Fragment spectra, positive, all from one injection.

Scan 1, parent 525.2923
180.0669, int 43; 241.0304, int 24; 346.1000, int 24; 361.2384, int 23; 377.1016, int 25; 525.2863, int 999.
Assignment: Tentative composition C22H46NaO12+. This ion alone may not settle the call. Retention 187 s.

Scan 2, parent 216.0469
98.9785, int 29; 100.9949, int 27; 123.0712, int 30; 166.0587, int 33; 167.0775, int 121; 178.0253, int 26; 181.0407, int 25; 198.0356, int 44 <C12H8NS+ (loss of H2O)>; 199.0448, int 999; 200.0188, int 36; 200.0428, int 117; 201.0415, int 96; 214.2168, int 28.
Assignment: Tentatively 10H-phenothiazine 5-oxide, O=S1c2ccccc2Nc2ccccc21 (C12H9NOS, [M+H]+). Class: Benzothiazines. (p = 0.62). Retention 219 s.
Chance of each structure for C12H9NOS [M+H]+: 10H-phenothiazine 5-oxide, O=S1c2ccccc2Nc2ccccc21 62%; 10-oxido-10H-phenothiazin-10-ium, [O-][NH+]1c2ccccc2Sc2ccccc21 10%; none of these 28%

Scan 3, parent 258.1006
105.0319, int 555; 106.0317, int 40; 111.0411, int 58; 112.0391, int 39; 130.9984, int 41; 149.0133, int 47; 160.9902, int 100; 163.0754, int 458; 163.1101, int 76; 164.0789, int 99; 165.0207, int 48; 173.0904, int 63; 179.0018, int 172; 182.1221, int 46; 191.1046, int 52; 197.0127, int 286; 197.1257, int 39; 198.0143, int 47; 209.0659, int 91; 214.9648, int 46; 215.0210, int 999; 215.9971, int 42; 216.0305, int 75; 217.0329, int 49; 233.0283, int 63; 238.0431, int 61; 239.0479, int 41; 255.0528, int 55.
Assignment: Probably not a sample metabolite as such: calcium adduct ion, CaC10H20NO4+. (p = 0.52). Retention 263 s.

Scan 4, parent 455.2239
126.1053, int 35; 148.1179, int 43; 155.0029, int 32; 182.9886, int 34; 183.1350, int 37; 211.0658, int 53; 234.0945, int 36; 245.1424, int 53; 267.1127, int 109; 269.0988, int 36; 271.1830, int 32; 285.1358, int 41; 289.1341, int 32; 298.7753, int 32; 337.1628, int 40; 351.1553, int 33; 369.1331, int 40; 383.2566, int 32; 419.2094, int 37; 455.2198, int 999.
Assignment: Composition C21H36NaO9+; not identified further. A better scan would help confirm this. Retention 280 s.

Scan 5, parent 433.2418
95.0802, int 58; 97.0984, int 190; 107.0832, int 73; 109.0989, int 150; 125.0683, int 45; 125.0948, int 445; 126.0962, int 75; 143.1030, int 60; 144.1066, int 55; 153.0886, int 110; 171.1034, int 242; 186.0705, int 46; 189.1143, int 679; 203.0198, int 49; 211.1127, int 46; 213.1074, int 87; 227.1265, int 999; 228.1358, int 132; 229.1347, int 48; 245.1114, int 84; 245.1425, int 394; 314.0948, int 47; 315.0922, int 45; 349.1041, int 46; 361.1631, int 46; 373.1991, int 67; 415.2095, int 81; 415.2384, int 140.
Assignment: Composition C21H37O9+; not identified further. A better scan would help confirm this. Some main peaks are unassigned, so the spectrum may be mixed. Retention 280 s.

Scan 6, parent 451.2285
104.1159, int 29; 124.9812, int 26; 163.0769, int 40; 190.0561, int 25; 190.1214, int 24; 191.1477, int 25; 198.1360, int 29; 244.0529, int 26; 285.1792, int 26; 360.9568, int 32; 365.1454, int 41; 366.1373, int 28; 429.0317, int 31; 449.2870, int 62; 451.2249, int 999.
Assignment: Composition C22H36NaO8+; not identified further. This ion alone may not settle the call. Retention 364 s.

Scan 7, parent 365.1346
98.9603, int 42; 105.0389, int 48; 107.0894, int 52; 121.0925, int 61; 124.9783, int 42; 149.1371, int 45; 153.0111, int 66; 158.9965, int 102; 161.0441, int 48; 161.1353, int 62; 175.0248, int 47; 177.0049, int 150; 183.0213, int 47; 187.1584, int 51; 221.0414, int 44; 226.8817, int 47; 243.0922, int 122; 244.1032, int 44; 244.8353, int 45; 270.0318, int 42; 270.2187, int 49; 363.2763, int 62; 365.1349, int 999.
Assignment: Tentative composition C20H22NaO5+. A better scan would help confirm this. Retention 407 s.

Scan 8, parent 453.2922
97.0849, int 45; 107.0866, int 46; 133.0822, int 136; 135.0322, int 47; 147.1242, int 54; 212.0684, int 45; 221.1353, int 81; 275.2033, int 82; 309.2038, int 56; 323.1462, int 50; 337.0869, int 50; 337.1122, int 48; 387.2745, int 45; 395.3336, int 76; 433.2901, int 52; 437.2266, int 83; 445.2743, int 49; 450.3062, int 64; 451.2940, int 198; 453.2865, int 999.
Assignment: By mass alone: 147.1242 C5H15N4O+, 107.0866 C8H11+. No confident formula. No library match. Retention 408 s.

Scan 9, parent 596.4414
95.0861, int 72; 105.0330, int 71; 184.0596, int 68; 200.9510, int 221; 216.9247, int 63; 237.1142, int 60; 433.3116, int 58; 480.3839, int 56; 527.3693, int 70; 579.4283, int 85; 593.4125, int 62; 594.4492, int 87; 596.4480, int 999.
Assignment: Tentative composition C31H65NO7P+. The selected precursor is its M+2 isotope peak. Retention 477 s.

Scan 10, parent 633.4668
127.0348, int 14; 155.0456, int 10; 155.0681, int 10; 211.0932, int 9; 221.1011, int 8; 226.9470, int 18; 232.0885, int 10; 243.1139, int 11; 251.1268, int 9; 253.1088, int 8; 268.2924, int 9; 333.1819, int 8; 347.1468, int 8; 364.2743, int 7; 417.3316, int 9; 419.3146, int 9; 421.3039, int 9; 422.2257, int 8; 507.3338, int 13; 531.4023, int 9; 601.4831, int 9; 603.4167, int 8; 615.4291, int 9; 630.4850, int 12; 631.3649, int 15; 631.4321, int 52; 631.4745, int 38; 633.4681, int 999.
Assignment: Tentative composition C36H66NaO7+. This ion alone may not settle the call. Retention 511 s.

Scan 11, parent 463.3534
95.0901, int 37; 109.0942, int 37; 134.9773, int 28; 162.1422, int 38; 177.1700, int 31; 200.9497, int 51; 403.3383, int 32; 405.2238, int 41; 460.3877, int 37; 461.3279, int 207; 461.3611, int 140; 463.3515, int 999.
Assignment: Composition C30H48NaO2+; not identified further. This ion alone may not settle the call. Retention 516 s.

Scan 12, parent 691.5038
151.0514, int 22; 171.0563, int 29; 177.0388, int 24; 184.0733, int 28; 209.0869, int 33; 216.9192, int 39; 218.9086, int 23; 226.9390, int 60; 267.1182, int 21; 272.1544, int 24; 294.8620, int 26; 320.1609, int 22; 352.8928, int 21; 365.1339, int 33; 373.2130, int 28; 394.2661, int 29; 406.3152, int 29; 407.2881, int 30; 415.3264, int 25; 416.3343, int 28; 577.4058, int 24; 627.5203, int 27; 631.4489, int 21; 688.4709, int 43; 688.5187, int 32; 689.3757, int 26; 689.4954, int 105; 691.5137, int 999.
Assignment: Tentative composition C39H72NaO8+. A better scan would help confirm this. Retention 521 s.

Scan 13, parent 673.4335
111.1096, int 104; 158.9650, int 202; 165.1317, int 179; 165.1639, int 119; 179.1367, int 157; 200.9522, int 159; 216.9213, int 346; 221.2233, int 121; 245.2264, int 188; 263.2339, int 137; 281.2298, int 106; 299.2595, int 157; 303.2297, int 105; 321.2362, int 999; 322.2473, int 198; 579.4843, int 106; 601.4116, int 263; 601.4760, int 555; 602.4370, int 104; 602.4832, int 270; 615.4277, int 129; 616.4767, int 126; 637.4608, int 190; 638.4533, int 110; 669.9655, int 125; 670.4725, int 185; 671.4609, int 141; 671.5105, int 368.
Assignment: Precursor loses HCl to 637.4608. By mass alone: 165.1639 C12H21+. No confident formula. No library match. Retention 541 s.

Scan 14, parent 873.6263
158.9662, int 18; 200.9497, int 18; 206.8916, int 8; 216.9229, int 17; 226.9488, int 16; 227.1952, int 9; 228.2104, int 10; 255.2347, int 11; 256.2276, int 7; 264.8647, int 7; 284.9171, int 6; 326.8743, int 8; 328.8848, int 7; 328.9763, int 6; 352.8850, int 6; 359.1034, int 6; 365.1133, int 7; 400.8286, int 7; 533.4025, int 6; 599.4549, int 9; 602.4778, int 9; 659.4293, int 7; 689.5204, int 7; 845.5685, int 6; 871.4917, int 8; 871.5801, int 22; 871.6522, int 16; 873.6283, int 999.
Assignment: Tentative composition C49H91KN2O6P+. This ion alone may not settle the call. Retention 546 s.

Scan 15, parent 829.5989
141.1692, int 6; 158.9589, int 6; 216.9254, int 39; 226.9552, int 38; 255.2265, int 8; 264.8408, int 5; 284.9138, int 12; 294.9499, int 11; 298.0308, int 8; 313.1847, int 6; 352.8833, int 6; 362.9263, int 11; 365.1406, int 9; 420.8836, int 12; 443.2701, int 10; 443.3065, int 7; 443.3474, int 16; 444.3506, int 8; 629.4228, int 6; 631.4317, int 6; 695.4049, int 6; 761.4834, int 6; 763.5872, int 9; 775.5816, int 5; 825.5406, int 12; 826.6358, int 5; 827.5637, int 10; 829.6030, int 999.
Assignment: Tentative composition C45H86N2O9P+. This ion alone may not settle the call. Retention 547 s.

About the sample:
Source given for the study: animalia
Acquired on: maXis
Preparation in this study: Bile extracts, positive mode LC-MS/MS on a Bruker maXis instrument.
Material: bile
Method: positive mode LC-MS/MS, maXis
Title: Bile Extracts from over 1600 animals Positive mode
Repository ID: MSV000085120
